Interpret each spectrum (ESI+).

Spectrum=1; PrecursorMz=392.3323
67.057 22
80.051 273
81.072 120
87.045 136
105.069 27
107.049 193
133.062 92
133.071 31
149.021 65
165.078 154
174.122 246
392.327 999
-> By mass alone: 174.122 C7H16N3O2+, 87.045 C4H7O2+. Formula: undetermined. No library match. tR 8.4 min.

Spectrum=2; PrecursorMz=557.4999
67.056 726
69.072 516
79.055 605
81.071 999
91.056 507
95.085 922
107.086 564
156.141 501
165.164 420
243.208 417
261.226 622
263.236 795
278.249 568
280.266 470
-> Ion formula probably C34H66N2NaO2+. This ion alone may not settle the call. tR 8.4 min.
Peak formulas, by exact mass: 79.055 C6H7+; 81.071 C6H9+; 91.056 C7H7+; 95.085 C7H11+; 107.086 C8H11+; 165.164 C12H21+; 278.249 C18H32NO+; 280.266 C18H34NO+

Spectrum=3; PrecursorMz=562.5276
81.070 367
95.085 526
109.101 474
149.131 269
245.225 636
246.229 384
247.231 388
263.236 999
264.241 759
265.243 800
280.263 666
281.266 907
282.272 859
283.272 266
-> By mass alone: 81.070 C6H9+. Formula: undetermined. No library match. tR 8.4 min.

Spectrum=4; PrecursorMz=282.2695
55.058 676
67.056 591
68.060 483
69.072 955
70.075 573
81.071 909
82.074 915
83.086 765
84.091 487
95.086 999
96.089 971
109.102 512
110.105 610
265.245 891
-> Neutral losses: NH3 to 265.245. By mass alone: 81.071 C6H9+. Formula: undetermined. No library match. tR 8.4 min.

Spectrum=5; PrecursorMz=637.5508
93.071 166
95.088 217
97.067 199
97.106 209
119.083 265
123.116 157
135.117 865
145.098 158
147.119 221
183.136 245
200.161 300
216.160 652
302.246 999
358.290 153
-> Ion formula probably C38H73N2O5+. A better scan would help confirm this. tR 8.4 min.
Peak formulas, by exact mass: 93.071 C7H9+; 119.083 C4H11N2O2+; 123.116 C9H15+; 135.117 C10H15+; 145.098 C6H13N2O2+; 216.160 C11H22NO3+

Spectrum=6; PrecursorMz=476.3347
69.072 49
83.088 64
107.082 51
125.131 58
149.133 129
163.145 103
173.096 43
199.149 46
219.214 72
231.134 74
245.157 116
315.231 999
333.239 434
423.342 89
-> Ion formula probably C23H51KNO6+. This ion alone may not settle the call. tR 8.4 min.

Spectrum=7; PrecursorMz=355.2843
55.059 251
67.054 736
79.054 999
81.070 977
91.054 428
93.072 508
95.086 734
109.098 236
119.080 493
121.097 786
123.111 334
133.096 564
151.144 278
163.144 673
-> By mass alone: 133.096 C5H13N2O2+, 95.086 C7H11+, 67.054 C5H7+. Formula: undetermined. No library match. tR 8.4 min.

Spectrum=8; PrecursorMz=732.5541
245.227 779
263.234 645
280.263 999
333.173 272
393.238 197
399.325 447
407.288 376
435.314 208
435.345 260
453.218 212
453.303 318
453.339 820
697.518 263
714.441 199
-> Ion formula probably C40H79NO8P+. Class: Glycerophospholipids. tR 8.4 min.
Peak formulas, by exact mass: 245.227 C18H29+; 280.263 C18H34NO+; 399.325 C27H43O2+; 435.345 C27H47O4+; 697.518 C40H74O7P+ loss of H2O + NH3

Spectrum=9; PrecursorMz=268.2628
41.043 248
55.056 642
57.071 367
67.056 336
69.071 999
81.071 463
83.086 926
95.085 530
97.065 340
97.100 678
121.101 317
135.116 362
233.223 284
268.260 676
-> Formula candidates: C17H34NO+ (77% of fragment height). If C17H34NO+: main product ions: 135.116 C10H15+, 121.101 C9H13+, 97.100 C7H13+, 97.065 C6H9O+, 95.085 C7H11+, 83.086 C6H11+, 81.071 C6H9+, 69.071 C5H9+, 57.071 C4H9+. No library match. tR 8.5 min.

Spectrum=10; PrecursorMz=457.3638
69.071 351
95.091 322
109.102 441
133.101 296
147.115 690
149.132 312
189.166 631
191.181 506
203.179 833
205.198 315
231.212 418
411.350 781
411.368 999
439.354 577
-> Likely formula C30H48O3 ([M+H]+, ion C30H49O3+). tR 8.5 min.
Structure candidates for C30H48O3 [M+H]+, most likely first: Ursolic acid, CC1CCC2(C(=O)O)CCC3(C)C(=CCC4C5(C)CCC(O)C(C)(C)C5CCC43C)C2C1C, p=0.14; CC(C)C1CCC2(C(=O)O)CCC3(C)C(CCC4C5(C)CCC(=O)C(C)(C)C5CCC43C)C12, p=0.11; Oleanolic acid, CC1(C)CCC2(C(=O)O)CCC3(C)C(=CCC4C5(C)CCC(O)C(C)(C)C5CCC43C)C2C1, p=0.08; Bacosine, C=C(C)C1CCC2(C)CCC3(C(=O)O)C(CCC4C5(C)CCC(O)C(C)(C)C5CCC43C)C12, p=0.04; 28-oxoallobetulin, CC1(C)CCC23CCC4(C)C(CCC5C6(C)CCC(O)C(C)(C)C6CCC54C)C2C1OC3=O, p=0.04; not listed, p=0.59
Peak formulas, by exact mass: 69.071 C5H9+; 109.102 C8H13+; 133.101 C10H13+; 149.132 C11H17+; 189.166 C14H21+; 191.181 C14H23+; 203.179 C15H23+; 231.212 C17H27+; 439.354 C30H47O2+ loss of H2O

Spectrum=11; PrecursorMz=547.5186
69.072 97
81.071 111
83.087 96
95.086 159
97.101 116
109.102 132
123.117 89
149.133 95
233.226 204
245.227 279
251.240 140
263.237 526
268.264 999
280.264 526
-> By mass alone: 149.133 C11H17+, 123.117 C9H15+, 109.102 C8H13+, 97.101 C7H13+, 95.086 C7H11+, 83.087 C6H11+, 81.071 C6H9+. Formula candidates: C35H67N2O2+ (92% of fragment height). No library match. tR 8.5 min.

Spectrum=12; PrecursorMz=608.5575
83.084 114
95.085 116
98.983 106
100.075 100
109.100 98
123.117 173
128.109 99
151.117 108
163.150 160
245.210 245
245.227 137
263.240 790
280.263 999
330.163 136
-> By mass alone: 163.150 C12H19+, 123.117 C9H15+, 83.084 C6H11+. Formula: undetermined. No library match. tR 8.5 min.

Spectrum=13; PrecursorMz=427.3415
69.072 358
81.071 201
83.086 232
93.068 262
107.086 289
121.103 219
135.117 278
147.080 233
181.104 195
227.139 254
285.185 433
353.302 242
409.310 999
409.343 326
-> Ion formula probably C25H47O5+. This ion alone may not settle the call. tR 8.5 min.

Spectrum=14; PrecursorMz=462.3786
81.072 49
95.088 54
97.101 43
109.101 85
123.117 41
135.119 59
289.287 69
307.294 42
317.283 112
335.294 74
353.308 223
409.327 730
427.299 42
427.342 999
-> Probably MG 22:1;O2, C25H48O6, as [M+NH4]+. tR 8.5 min.
Peak formulas, by exact mass: 97.101 C7H13+; 109.101 C8H13+; 123.117 C9H15+; 317.283 C22H37O+; 335.294 C22H39O2+; 353.308 C22H41O3+; 427.342 C25H47O5+ loss of H2O + NH3

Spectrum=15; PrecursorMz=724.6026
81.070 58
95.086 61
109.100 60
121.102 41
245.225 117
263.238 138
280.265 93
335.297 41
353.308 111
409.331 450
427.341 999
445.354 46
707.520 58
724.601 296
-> By mass alone: 95.086 C7H11+, 81.070 C6H9+. Formula: undetermined. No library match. tR 8.5 min.

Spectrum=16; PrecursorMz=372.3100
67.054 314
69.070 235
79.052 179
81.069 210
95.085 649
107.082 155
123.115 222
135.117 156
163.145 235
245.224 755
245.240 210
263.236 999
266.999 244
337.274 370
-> Likely formula C21H38O4 ([M+NH4]+, ion C21H42NO4+). tR 8.5 min.
Peak formulas, by exact mass: 67.054 C5H7+; 69.070 C5H9+; 81.069 C6H9+; 95.085 C7H11+; 135.117 C10H15+; 263.236 C18H31O+; 337.274 C21H37O3+ loss of H2O + NH3

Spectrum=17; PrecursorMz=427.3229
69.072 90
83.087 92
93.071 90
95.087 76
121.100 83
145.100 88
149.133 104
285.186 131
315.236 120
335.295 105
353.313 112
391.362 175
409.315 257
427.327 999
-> Neutral losses: H2O to 409.315. By mass alone: 149.133 C11H17+, 95.087 C7H11+, 93.071 C7H9+, 83.087 C6H11+. Formula: undetermined. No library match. tR 8.5 min.

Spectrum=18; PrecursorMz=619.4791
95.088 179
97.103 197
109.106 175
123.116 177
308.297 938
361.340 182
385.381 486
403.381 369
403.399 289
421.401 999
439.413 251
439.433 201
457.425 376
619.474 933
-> Ion formula probably C34H67O9+. tR 8.5 min.

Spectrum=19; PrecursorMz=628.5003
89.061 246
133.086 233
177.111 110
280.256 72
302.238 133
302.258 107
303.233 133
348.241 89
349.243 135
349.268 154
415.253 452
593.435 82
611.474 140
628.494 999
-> Ion formula probably C32H70NO10+. tR 8.5 min.
Structure candidates for C32H66O10 [M+NH4]+, most likely first: CCCCCCCCCCCCCCOCCOCCOCCOCCOCCOCCOCCOCCOCCO, p=0.44; not listed, p=0.56
Peak formulas, by exact mass: 89.061 C4H9O2+; 133.086 C6H13O3+; 177.111 C8H17O4+; 303.233 C20H31O2+; 415.253 C18H39O10+; 611.474 C32H67O10+ loss of NH3; 628.494 C32H70NO10+ precursor

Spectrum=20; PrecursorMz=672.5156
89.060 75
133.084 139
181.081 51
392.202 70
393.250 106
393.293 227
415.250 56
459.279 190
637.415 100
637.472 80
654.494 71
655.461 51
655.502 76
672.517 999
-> By mass alone: 89.060 C4H9O2+. Formula: undetermined. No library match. tR 8.5 min.

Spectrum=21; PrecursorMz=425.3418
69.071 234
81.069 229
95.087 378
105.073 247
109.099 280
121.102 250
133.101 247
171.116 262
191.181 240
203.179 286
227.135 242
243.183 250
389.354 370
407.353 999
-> Ion formula probably C29H45O2+. A better scan would help confirm this. tR 8.6 min.

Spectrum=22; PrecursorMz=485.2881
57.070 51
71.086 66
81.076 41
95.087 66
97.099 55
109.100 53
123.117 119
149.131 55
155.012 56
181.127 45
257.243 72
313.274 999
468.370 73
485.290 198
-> Tentatively the lipid LPG 16:0 (C22H45O9P, [M+H]+). tR 8.6 min.
Peak formulas, by exact mass: 57.070 C4H9+; 71.086 C5H11+; 95.087 C7H11+; 109.100 C8H13+; 123.117 C9H15+; 149.131 C11H17+; 313.274 C19H37O3+; 485.290 C22H46O9P+ precursor

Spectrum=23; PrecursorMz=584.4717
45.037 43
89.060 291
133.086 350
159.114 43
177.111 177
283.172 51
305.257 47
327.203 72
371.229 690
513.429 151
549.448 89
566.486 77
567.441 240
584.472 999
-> Likely formula C30H62O9 ([M+NH4]+, ion C30H66NO9+). tR 8.6 min.
Structure candidates for C30H62O9 [M+NH4]+, most likely first: CCCCCCCCCCCCCCOCCOCCOCCOCCOCCOCCOCCOCCO, p=0.43; CCCCCCCCCCCCC(C)OCCOCCOCCOCCOCCOCCOCCOCCO (in silico), p=0.05; not listed, p=0.52
Peak formulas, by exact mass: 89.060 C4H9O2+; 133.086 C6H13O3+; 177.111 C8H17O4+; 327.203 C14H31O8+; 371.229 C16H35O9+; 584.472 C30H66NO9+ precursor

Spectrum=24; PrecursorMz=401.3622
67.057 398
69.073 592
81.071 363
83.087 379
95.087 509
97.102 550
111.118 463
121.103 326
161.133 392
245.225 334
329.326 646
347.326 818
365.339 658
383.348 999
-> Ion formula probably C24H49O4+. A better scan would help confirm this. tR 8.6 min.

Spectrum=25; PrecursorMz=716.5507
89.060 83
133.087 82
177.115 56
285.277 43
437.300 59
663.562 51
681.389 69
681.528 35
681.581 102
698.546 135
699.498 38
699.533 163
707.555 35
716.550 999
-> Ion formula probably C36H78NO12+. This spectrum alone may not be enough to confirm it. tR 8.6 min.

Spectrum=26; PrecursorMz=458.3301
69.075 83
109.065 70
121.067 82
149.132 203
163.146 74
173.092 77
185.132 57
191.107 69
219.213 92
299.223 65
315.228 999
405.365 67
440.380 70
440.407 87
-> Ion formula probably C28H44NO4+. A better scan would help confirm this. Some main peaks are unassigned, so the spectrum may be mixed. tR 8.6 min.

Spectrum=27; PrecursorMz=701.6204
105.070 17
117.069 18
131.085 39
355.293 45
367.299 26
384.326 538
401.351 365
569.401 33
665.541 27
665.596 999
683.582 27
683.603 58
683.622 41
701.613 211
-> Tentatively CCCCCCC(O)CCCCCCCCCCC(=O)NCc1cccc(CNC(=O)CCCCCCCCCCC(O)CCCCCC)c1 or a related isomer (C44H80N2O4, [M+H]+). Class: Fatty Acyls. tR 8.6 min.
Structure candidates for C44H80N2O4 [M+H]+, most likely first: CCCCCCC(O)CCCCCCCCCCC(=O)NCc1cccc(CNC(=O)CCCCCCCCCCC(O)CCCCCC)c1, p=0.55; CCCCCCC(O)CCCCCCCCCCC(=O)NCc1ccc(CNC(=O)CCCCCCCCCCC(O)CCCCCC)cc1, p=0.05; not listed, p=0.40
Peak formulas, by exact mass: 355.293 C20H39N2O3+; 384.326 C26H42NO+; 401.351 C26H45N2O+; 665.596 C44H77N2O2+ loss of 2 H2O; 683.603 C44H79N2O3+ loss of H2O; 701.613 C44H81N2O4+ precursor

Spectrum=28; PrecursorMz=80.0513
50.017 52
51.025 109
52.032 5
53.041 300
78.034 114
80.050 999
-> Ion formula C5H6N+; adduct and structure open. tR 8.6 min.

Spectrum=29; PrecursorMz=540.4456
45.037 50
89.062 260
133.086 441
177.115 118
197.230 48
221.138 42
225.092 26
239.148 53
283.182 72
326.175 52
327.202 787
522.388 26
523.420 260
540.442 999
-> Likely formula C28H58O8 ([M+NH4]+, ion C28H62NO8+). tR 8.6 min.
Structure candidates for C28H58O8 [M+NH4]+, most likely first: CCCCCCCCCCCCCCOCCOCCOCCOCCOCCOCCOCCO, p=0.26; CCCCCCCCCCCCC(C)OCCOCCOCCOCCOCCOCCOCCO (in silico), p=0.06; not listed, p=0.68
Peak formulas, by exact mass: 239.148 C10H23O6+; 327.202 C14H31O8+; 523.420 C28H59O8+ loss of NH3; 540.442 C28H62NO8+ precursor

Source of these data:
Mass spectrometer: TripleTOF 5600
Sample metadata: run type: pooled QC; method: positive mode, TripleTOF 5600
Title: Nitrogen deposition soil samples
Tags: untargeted soil metabolomics
